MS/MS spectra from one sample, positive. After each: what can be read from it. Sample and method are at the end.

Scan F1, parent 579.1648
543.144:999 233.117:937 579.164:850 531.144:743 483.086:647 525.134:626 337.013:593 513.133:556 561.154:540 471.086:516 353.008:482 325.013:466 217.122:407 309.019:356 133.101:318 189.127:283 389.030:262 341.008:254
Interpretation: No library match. Formula candidates: C34H27O9+ 0.64. If C34H27O9+: fragments: 561.154 C34H25O8+, 543.144 C34H23O7+, 531.144 C33H23O7+, 525.134 C34H21O6+, 513.133 C33H21O6+, 233.117 C14H17O3+, 217.122 C14H17O2+, 133.101 C10H13+. Precursor loses H2O to 561.154, 2 H2O to 543.144, 3 H2O to 525.134. Retention time: 4.4 min.

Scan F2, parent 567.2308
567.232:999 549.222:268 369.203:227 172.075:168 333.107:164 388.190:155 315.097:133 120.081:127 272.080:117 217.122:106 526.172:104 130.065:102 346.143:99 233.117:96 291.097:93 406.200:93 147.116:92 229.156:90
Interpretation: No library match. Formula candidates: C30H35N2O9+ 0.38; C28H36N2NaO9+ 0.22. Precursor loses H2O to 549.222. Fragments with one fitting formula: 147.116 C11H15+, 130.065 C9H8N+, 120.081 C8H10N+. Commonly read as 130.065 (indole methylene), 120.081 (phenylalanine immonium), though other structures fit. Retention time: 4.4 min.

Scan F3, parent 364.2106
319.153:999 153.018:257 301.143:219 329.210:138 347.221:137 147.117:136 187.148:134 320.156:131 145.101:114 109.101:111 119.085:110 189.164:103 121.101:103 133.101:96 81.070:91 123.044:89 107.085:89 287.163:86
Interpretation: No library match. Formula candidates: C20H30NO5+ 0.45. Precursor loses C2H7N to 319.153. Fragments with one fitting formula: 147.117 C11H15+, 145.101 C11H13+, 133.101 C10H13+, 123.044 C7H7O2+, 121.101 C9H13+, 119.085 C9H11+, 109.101 C8H13+, 107.085 C8H11+, 81.070 C6H9+. Retention time: 4.4 min.

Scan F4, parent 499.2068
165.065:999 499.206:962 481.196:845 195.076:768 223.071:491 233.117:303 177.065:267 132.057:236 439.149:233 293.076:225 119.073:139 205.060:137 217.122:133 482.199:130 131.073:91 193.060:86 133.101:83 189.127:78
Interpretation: C26H31N2O8+; most likely C26H30N2O8 as [M+H]+. No structure assigned. Estimated probability 0.86. Retention time: 4.4 min.
Annotated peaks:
  m/z 499.206 C26H31N2O8+ precursor
  m/z 481.196 C26H29N2O7+ loss of H2O
  m/z 439.149 C23H23N2O7+ loss of C3H8O
  m/z 293.076 C13H13N2O6+
  m/z 233.117 C14H17O3+
  m/z 223.071 C10H11N2O4+
  m/z 217.122 C14H17O2+
  m/z 205.060 C10H9N2O3+
  m/z 195.076 C9H11N2O3+
  m/z 193.060 C9H9N2O3+
  m/z 189.127 C13H17O+
  m/z 177.065 C9H9N2O2+
  m/z 165.065 C8H9N2O2+
  m/z 133.101 C10H13+
  m/z 132.057 C9H8O+•
  m/z 119.073 C8H9N+•

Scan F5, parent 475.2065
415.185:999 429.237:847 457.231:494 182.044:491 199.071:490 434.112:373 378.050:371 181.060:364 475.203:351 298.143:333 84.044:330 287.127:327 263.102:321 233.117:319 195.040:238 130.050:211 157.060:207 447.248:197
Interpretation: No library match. Formula: undetermined. Precursor loses C2H4O2 to 415.185. Fragments with one fitting formula: 157.060 C6H9N2O3+, 130.050 C5H8NO3+, 84.044 C4H6NO+. Commonly read as 84.044 (glutamate or glutamine fragment), though other structures fit. Retention time: 4.4 min.

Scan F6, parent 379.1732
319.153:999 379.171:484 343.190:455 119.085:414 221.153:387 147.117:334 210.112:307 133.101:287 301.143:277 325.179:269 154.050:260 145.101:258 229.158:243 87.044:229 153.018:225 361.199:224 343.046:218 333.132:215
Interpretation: C20H27O7+; most likely C20H26O7 as [M+H]+. No structure assigned. This scan alone may not settle the call. Estimated probability 0.80. Retention time: 4.4 min.
Annotated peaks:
  m/z 379.171 C20H27O7+ precursor
  m/z 333.132 C18H21O6+ loss of C2H6O
  m/z 319.153 C18H23O5+ loss of C2H4O2
  m/z 301.143 C18H21O4+ loss of C2H6O3
  m/z 229.158 C16H21O+ loss of C4H6O6
  m/z 221.153 C14H21O2+ loss of C6H6O5
  m/z 153.018 C7H5O4+
  m/z 147.117 C11H15+
  m/z 145.101 C11H13+
  m/z 133.101 C10H13+
  m/z 119.085 C9H11+
  m/z 87.044 C4H7O2+

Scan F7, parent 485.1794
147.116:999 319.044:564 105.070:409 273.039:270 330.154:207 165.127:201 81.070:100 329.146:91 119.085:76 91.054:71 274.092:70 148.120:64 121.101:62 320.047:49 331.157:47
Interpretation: Best ion formula, uncertain: C26H29O9+. This ion alone may not settle the call. Estimated probability 0.69. Retention time: 4.5 min.
Annotated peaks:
  m/z 319.044 C15H11O8+ loss of C11H18O
  m/z 273.039 C14H9O6+
  m/z 165.127 C11H17O+
  m/z 147.116 C11H15+
  m/z 121.101 C9H13+
  m/z 119.085 C9H11+
  m/z 105.070 C8H9+
  m/z 91.054 C7H7+
  m/z 81.070 C6H9+

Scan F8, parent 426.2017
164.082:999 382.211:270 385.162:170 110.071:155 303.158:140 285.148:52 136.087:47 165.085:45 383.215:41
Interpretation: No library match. Formula candidates: C23H28N3O5+ 0.64. The first would be C23H27N3O5 as [M+H]+. If C23H28N3O5+: fragments: 382.211 C22H28N3O3+, 303.158 C18H23O4+, 285.148 C18H21O3+, 164.082 C8H10N3O+, 136.087 C7H10N3+, 110.071 C5H8N3+. Precursor loses CO2 to 382.211. Retention time: 4.5 min.

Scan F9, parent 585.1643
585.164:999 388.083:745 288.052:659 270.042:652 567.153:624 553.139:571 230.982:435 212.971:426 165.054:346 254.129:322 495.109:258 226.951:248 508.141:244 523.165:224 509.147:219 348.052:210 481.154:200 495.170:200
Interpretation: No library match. Formula: undetermined. Precursor loses H2O to 567.153, CH4O to 553.139. Retention time: 4.5 min.

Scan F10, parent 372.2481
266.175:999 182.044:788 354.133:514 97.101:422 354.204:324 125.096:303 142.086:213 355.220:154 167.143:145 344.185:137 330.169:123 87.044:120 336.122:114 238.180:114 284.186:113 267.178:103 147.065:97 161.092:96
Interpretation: Best ion formula, uncertain: C18H34N3O5+. Estimated probability 0.83. Retention time: 4.5 min.
Annotated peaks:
  m/z 266.175 C15H24NO3+ loss of C3H10N2O2
  m/z 238.180 C14H24NO2+ loss of C4H10N2O3
  m/z 182.044 C8H8NO4+ loss of C10H26N2O
  m/z 167.143 C11H19O+
  m/z 161.092 C6H13N2O3+
  m/z 147.065 C6H11O4+
  m/z 142.086 C7H12NO2+
  m/z 125.096 C8H13O+
  m/z 97.101 C7H13+
  m/z 87.044 C4H7O2+

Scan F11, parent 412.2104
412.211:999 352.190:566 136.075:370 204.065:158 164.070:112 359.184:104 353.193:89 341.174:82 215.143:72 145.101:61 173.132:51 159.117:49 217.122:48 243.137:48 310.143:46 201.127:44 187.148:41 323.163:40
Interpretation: Best ion formula, uncertain: C24H30NO5+. Estimated probability 0.65. Retention time: 4.5 min.
Annotated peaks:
  m/z 412.211 C24H30NO5+ precursor
  m/z 359.184 C21H27O5+ loss of C3H3N
  m/z 352.190 C22H26NO3+ loss of C2H4O2
  m/z 341.174 C21H25O4+ loss of C3H5NO
  m/z 323.163 C21H23O3+ loss of C3H7NO2
  m/z 310.143 C19H20NO3+ loss of C5H10O2
  m/z 243.137 C16H19O2+ loss of C8H11NO3
  m/z 217.122 C14H17O2+ loss of C10H13NO3
  m/z 215.143 C15H19O+ loss of C9H11NO4
  m/z 204.065 C11H10NO3+
  m/z 201.127 C14H17O+
  m/z 187.148 C14H19+
  m/z 173.132 C13H17+
  m/z 164.070 C9H10NO2+
  m/z 159.117 C12H15+
  m/z 145.101 C11H13+
  m/z 136.075 C8H10NO+

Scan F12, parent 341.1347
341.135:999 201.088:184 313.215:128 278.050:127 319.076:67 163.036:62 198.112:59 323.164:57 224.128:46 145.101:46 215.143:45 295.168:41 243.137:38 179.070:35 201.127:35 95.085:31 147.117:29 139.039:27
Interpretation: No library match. Formula: undetermined. Fragments with one fitting formula: 147.117 C11H15+, 145.101 C11H13+, 139.039 C7H7O3+, 95.085 C7H11+. Retention time: 4.6 min.

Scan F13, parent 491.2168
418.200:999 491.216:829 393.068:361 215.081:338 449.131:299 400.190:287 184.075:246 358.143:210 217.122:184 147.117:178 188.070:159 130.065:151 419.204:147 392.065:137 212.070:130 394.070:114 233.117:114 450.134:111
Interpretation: Reads as metal adduct ion. Estimated probability 0.56. Retention time: 4.6 min.

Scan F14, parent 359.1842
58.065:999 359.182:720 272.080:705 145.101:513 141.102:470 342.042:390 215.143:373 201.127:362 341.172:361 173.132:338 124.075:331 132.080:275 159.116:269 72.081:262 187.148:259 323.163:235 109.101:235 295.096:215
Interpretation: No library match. Formula: undetermined. Precursor loses 2 H2O to 323.163. Fragments with one fitting formula: 173.132 C13H17+, 159.116 C12H15+, 145.101 C11H13+, 141.102 C7H13N2O+, 132.080 C9H10N+, 124.075 C7H10NO+, 109.101 C8H13+, 72.081 C4H10N+, 58.065 C3H8N+. Retention time: 4.6 min.

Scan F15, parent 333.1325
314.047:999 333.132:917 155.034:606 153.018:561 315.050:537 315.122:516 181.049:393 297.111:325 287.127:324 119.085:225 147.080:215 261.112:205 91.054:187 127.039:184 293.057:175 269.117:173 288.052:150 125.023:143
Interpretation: C18H21O6+; most likely C18H20O6 as [M+H]+. No structure assigned. Estimated probability 0.95. Retention time: 4.6 min.
Annotated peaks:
  m/z 333.132 C18H21O6+ precursor
  m/z 315.122 C18H19O5+ loss of H2O
  m/z 297.111 C18H17O4+ loss of 2 H2O
  m/z 287.127 C17H19O4+ loss of CH2O2
  m/z 269.117 C17H17O3+ loss of CH2O2 + H2O
  m/z 261.112 C15H17O4+ loss of C3H4O2
  m/z 181.049 C9H9O4+ loss of C9H12O2
  m/z 155.034 C7H7O4+ loss of C11H14O2
  m/z 153.018 C7H5O4+ loss of C11H16O2
  m/z 147.080 C10H11O+ loss of C8H10O5
  m/z 127.039 C6H7O3+
  m/z 125.023 C6H5O3+
  m/z 119.085 C9H11+
  m/z 91.054 C7H7+

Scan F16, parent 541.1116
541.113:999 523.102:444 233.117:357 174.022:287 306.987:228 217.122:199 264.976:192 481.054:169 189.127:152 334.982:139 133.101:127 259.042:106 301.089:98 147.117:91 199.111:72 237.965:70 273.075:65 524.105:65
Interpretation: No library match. Formula: undetermined. Precursor loses H2O to 523.102. Fragments with one fitting formula: 147.117 C11H15+, 133.101 C10H13+. Retention time: 4.6 min.

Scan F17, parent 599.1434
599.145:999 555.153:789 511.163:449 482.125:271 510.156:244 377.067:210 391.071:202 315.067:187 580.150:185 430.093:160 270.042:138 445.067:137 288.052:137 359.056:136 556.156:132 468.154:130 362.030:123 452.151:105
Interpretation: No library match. Formula: undetermined. Precursor loses CO2 to 555.153. Retention time: 4.7 min.

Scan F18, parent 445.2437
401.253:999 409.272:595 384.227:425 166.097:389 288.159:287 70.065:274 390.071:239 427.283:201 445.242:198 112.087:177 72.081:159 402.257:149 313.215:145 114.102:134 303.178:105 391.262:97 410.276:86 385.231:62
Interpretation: Best ion formula, uncertain: C23H33N4O5+. Estimated probability 0.59. Retention time: 4.7 min.
Annotated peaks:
  m/z 445.242 C23H33N4O5+ precursor
  m/z 401.253 C22H33N4O3+ loss of CO2
  m/z 384.227 C22H30N3O3+ loss of CH3NO2
  m/z 313.215 C21H29O2+ loss of C2H4N4O3
  m/z 288.159 C17H22NO3+ loss of C6H11N3O2
  m/z 166.097 C8H12N3O+
  m/z 114.102 C5H12N3+
  m/z 112.087 C5H10N3+
  m/z 72.081 C4H10N+
  m/z 70.065 C4H8N+

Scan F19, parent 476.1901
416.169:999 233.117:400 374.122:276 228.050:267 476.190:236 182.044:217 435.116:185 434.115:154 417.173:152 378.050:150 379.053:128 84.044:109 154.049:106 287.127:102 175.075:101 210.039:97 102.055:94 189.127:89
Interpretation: C24H30NO9+; most likely C24H29NO9 as [M+H]+. No structure assigned. Estimated probability 0.85. Retention time: 4.7 min.
Annotated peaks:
  m/z 476.190 C24H30NO9+ precursor
  m/z 416.169 C22H26NO7+ loss of C2H4O2
  m/z 374.122 C19H20NO7+ loss of C5H10O2
  m/z 287.127 C17H19O4+ loss of C7H11NO5
  m/z 233.117 C14H17O3+
  m/z 228.050 C9H10NO6+
  m/z 210.039 C9H8NO5+
  m/z 189.127 C13H17O+
  m/z 182.044 C8H8NO4+
  m/z 175.075 C11H11O2+
  m/z 154.049 C7H8NO3+
  m/z 102.055 C4H8NO2+
  m/z 84.044 C4H6NO+

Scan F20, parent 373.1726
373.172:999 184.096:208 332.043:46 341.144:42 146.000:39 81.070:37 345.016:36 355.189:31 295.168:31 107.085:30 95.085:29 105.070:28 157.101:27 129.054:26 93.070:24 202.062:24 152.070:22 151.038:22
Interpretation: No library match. Formula: undetermined. Fragments with one fitting formula: 157.101 C12H13+, 152.070 C8H10NO2+, 129.054 C6H9O3+, 107.085 C8H11+, 105.070 C8H9+, 95.085 C7H11+, 93.070 C7H9+, 81.070 C6H9+. Retention time: 4.8 min.

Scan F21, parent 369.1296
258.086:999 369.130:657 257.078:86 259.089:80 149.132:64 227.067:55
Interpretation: C19H22NaO6+; most likely C19H22O6 as [M+Na]+. No structure assigned. Estimated probability 0.79. Retention time: 4.8 min.
Annotated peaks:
  m/z 369.130 C19H22NaO6+ precursor
  m/z 258.086 C13H15NaO4+•
  m/z 257.078 C13H14NaO4+ loss of C6H8O2
  m/z 227.067 C12H12NaO3+ loss of C7H10O3
  m/z 149.132 C11H17+

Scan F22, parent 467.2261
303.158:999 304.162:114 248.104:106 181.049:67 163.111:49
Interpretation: Best ion formula, uncertain: C24H35O9+. Estimated probability 0.51. Retention time: 4.8 min.
Annotated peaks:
  m/z 303.158 C18H23O4+ loss of C6H12O5
  m/z 248.104 C14H16O4+•
  m/z 181.049 C9H9O4+
  m/z 163.111 C11H15O+

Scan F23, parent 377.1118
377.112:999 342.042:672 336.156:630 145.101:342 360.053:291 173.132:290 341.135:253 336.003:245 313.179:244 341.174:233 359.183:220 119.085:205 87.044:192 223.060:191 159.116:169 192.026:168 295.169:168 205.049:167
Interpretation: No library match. Formula: undetermined. Precursor loses HCl to 341.135. Fragments with one fitting formula: 173.132 C13H17+, 159.116 C12H15+, 145.101 C11H13+, 119.085 C9H11+, 87.044 C4H7O2+. Retention time: 4.9 min.

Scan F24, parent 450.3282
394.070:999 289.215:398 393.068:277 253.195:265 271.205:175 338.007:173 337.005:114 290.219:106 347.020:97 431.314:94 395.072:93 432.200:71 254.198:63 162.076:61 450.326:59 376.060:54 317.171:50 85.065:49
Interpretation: Best ion formula, uncertain: C27H45O5+. What was isolated is the M+1 isotope of that ion. Retention time: 4.9 min.

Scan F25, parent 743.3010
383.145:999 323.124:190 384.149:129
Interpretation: Best ion formula, uncertain: C40H48NaO12+. Estimated probability 0.79. Retention time: 4.9 min.
Annotated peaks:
  m/z 383.145 C20H24NaO6+
  m/z 323.124 C18H20NaO4+

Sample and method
Species: Alternaria
Mass spectrometer: Q Exactive
Extract: ethyl acetate
Method: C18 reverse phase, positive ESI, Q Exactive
Time: 3 weeks
Material: fungal culture extract
Data set: Chemical and Genetic Fungal Diversity
